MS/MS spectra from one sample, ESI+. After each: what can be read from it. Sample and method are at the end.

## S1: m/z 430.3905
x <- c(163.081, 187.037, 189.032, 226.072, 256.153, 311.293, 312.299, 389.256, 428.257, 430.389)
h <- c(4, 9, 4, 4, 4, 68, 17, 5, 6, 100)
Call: Best ion formula, uncertain: C25H52NO4+. Eluted at 6.4 min.
Peak formulas, by exact mass: 311.293 C20H39O2+; 430.389 C25H52NO4+ precursor

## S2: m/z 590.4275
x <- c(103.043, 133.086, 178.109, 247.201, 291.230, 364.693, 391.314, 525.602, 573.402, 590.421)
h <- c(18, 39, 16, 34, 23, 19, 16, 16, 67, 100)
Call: Best ion formula, uncertain: C31H60NO9+. This scan alone may not settle the call. Eluted at 6.4 min.

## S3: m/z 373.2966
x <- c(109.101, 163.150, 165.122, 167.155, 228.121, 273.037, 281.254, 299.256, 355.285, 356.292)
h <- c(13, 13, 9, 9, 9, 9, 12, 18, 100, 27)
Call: Best ion formula, uncertain: C21H41O5+. Eluted at 6.3 min.
Peak formulas, by exact mass: 109.101 C8H13+; 355.285 C21H39O4+

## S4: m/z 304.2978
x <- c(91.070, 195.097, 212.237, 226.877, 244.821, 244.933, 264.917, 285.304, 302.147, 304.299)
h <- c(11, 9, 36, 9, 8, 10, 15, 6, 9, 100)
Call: The ion is C21H38N+. This scan alone may not settle the call. Eluted at 5.5 min.

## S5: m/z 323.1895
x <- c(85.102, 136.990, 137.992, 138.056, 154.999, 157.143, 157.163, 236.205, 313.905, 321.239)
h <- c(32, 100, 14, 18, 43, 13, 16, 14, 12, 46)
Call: Small ions: 85.102 C6H13+. Eluted at 6.0 min.

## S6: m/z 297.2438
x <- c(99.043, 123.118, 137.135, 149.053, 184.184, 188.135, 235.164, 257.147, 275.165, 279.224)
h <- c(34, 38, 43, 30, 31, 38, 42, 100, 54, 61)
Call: Best ion formula, uncertain: C18H33O3+. This scan alone may not settle the call. Eluted at 5.8 min.

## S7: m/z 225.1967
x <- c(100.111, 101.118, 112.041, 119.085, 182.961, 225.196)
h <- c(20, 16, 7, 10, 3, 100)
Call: C13H25N2O+; most likely C13H24N2O as [M+H]+. No structure assigned. Eluted at 4.5 min.
Chance of each structure for C13H24N2O [M+H]+: Dicyclohexylurea, O=C(NC1CCCCC1)NC1CCCCC1, p=0.32; other, p=0.68
Peak formulas, by exact mass: 100.111 C6H14N+; 119.085 C9H11+; 225.196 C13H25N2O+ precursor

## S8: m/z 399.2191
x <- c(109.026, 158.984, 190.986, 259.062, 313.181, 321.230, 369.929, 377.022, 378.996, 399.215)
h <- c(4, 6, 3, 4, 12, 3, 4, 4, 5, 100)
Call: Best ion formula, uncertain: C24H31O5+. This scan alone may not settle the call. Eluted at 6.6 min.

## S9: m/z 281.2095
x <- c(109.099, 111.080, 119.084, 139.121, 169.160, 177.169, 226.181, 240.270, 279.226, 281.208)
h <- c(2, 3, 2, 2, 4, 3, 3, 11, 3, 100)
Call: Best ion formula, uncertain: C15H30NaO3+. Another ion of the same compound would help confirm this. Eluted at 6.7 min.

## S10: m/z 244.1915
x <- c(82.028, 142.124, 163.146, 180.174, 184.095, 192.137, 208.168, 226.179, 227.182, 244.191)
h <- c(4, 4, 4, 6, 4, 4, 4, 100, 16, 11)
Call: The ion is C13H26NO3+. This scan alone may not settle the call. Eluted at 4.1 min.
Peak formulas, by exact mass: 180.174 C12H22N+; 226.179 C13H24NO2+; 244.191 C13H26NO3+ precursor

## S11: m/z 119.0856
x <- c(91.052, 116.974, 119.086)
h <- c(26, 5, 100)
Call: The ion is C9H11+. This scan alone may not settle the call. Eluted at 6.8 min.

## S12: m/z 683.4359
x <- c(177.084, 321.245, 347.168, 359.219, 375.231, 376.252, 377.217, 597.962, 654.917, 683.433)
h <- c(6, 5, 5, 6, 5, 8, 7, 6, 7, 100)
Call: Best ion formula, uncertain: C35H64NaO11+. Another ion of the same compound would help confirm this. Eluted at 6.4 min.

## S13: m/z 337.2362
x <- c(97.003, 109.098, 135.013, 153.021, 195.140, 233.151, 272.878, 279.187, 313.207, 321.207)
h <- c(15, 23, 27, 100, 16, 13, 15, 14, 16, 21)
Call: Best ion formula, uncertain: C18H34NaO4+. This scan alone may not settle the call. Much of the strong signal is not assigned to this ion. Eluted at 6.7 min.

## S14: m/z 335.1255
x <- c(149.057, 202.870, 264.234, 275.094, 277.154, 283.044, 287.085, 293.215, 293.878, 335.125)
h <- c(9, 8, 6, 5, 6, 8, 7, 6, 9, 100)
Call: The ion is C19H20NaO4+. Another ion of the same compound would help confirm this. Eluted at 6.1 min.

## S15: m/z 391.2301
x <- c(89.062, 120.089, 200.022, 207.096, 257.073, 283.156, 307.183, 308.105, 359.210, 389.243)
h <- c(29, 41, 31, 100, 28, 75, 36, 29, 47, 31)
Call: Likely Hexa(methoxymethyl)melamine, COCN(COC)c1nc(N(COC)COC)nc(N(COC)COC)n1 (C15H30N6O6, [M+H]+). Much of the strong signal is not assigned to this ion. Eluted at 5.6 min.

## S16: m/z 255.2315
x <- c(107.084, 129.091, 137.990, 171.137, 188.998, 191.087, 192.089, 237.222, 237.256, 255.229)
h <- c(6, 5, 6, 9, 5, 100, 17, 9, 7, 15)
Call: Best ion formula, uncertain: C16H31O2+. Much of the strong signal is not assigned to this ion. Eluted at 5.7 min.

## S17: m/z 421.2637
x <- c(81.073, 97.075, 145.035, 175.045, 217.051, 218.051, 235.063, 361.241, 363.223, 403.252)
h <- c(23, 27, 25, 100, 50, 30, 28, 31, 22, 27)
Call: Neutral losses: H2O to 403.252, C2H4O2 to 361.241. Eluted at 6.8 min.

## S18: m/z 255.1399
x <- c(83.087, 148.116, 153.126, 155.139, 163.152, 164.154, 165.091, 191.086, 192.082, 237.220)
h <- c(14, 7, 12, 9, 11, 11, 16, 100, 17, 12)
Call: C17H19O2+; most likely C17H18O2 as [M+H]+. No structure assigned. This scan alone may not settle the call. Eluted at 5.8 min.
Chance of each structure for C17H18O2 [M+H]+: 9,9-bis(methoxymethyl)fluorene, COCC1(COC)c2ccccc2-c2ccccc21, p=0.21; 1,2-dimethoxy-4-[2-(4-methylphenyl)ethenyl]benzene, COc1ccc(C=Cc2ccc(C)cc2)cc1OC, p=0.03; other, p=0.76
Peak formulas, by exact mass: 83.087 C6H11+; 165.091 C10H13O2+; 191.086 C15H11+

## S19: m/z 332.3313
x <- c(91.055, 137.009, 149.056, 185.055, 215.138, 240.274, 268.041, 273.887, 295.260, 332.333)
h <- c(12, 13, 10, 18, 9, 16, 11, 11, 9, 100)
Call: The ion is C23H42N+. Eluted at 6.0 min.

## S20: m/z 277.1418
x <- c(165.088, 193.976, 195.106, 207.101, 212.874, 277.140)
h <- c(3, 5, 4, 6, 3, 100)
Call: Best ion formula, uncertain: C14H22NaO4+. Eluted at 4.5 min.

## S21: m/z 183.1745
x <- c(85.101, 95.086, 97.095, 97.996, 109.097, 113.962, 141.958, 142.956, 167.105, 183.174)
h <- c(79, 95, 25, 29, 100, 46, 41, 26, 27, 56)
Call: C12H23O+; most likely C12H22O as [M+H]+. No structure assigned. Much of the strong signal is not assigned to this ion. Eluted at 6.2 min.

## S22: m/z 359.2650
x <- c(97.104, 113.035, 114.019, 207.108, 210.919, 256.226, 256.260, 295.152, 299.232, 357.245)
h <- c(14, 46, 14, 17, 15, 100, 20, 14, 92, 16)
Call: Candidate ion formulas, none certain: C17H35N4O4+, score 0.65. Top candidate: [M+H]+ of C17H34N4O4. Assuming C17H35N4O4+: main product ions: 299.232 C16H31N2O3+, 207.108 C6H15N4O4+, 114.019 C4H4NO3+, 113.035 C4H5N2O2+. Eluted at 5.6 min.

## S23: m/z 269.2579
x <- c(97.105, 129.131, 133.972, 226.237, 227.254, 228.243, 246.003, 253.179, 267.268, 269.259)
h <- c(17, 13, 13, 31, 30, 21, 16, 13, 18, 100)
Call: Best ion formula, uncertain: C16H33N2O+. This scan alone may not settle the call. Eluted at 6.3 min.

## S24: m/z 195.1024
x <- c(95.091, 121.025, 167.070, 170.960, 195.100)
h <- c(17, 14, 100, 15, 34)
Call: C11H15O3+; most likely C11H14O3 as [M+H]+. No structure assigned. Eluted at 5.1 min.
Peak formulas, by exact mass: 167.070 C9H11O3+; 195.100 C11H15O3+ precursor

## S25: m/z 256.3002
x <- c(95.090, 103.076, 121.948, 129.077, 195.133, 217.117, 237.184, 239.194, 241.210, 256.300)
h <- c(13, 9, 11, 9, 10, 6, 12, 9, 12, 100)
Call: Best ion formula, uncertain: C17H38N+. This scan alone may not settle the call. Eluted at 5.5 min.

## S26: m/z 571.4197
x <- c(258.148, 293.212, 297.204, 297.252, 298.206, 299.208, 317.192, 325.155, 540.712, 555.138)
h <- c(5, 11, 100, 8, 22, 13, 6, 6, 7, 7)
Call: A weak lead: MG 12:0, C15H30O4, [2M+Na]+. Another ion of the same compound would help confirm this. Eluted at 5.8 min.
Peak formulas, by exact mass: 293.212 C18H29O3+; 317.192 C14H30NaO6+

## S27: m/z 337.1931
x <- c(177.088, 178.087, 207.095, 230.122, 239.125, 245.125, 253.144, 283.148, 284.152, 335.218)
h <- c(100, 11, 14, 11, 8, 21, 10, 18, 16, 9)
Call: Best ion formula, uncertain: C21H25N2O2+. This scan alone may not settle the call. Much of the strong signal is not assigned to this ion. Eluted at 5.2 min.

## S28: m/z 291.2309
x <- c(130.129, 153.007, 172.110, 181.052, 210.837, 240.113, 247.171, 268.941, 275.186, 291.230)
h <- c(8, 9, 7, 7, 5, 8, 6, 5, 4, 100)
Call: Best ion formula, uncertain: C19H31O2+. This scan alone may not settle the call. Eluted at 6.1 min.

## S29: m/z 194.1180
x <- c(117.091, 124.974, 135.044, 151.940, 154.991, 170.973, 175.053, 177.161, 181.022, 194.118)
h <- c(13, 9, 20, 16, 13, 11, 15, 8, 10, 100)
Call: Best ion formula, uncertain: C11H16NO2+. Eluted at 4.7 min.

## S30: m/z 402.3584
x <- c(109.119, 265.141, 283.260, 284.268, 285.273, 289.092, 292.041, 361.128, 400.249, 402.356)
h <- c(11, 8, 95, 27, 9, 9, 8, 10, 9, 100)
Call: Best ion formula, uncertain: C23H48NO4+. This scan alone may not settle the call. Much of the strong signal is not assigned to this ion. Eluted at 5.9 min.

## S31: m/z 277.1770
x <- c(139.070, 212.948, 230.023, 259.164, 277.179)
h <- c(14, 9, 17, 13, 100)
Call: Best ion formula, uncertain: C15H26NaO3+. This scan alone may not settle the call. Eluted at 6.1 min.

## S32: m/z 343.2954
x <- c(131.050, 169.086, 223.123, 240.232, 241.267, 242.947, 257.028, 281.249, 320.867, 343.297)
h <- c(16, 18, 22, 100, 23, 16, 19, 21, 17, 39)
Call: The ion is C19H39N2O3+. Eluted at 4.7 min.

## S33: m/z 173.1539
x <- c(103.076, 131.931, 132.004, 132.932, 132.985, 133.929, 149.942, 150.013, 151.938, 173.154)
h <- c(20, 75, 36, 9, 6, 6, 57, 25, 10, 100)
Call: Best ion formula, uncertain: C10H21O2+. Much of the strong signal is not assigned to this ion. Eluted at 5.5 min.

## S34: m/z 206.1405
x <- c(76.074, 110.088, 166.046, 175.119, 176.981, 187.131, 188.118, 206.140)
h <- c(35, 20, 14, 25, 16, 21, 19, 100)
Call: Best ion formula, uncertain: C9H20NO4+. This scan alone may not settle the call. Eluted at 5.9 min.

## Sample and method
Organism or sample type: Homo sapiens
MS platform: maXis
Preparation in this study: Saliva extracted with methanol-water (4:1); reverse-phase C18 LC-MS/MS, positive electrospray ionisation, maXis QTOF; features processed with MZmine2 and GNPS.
Method: C18 reverse phase, ESI positive, maXis
Clinical group: severe dental caries
Dentition stage: Mixed
Extract: methanol-water (4:1)
Material: saliva
Dataset: Children Saliva
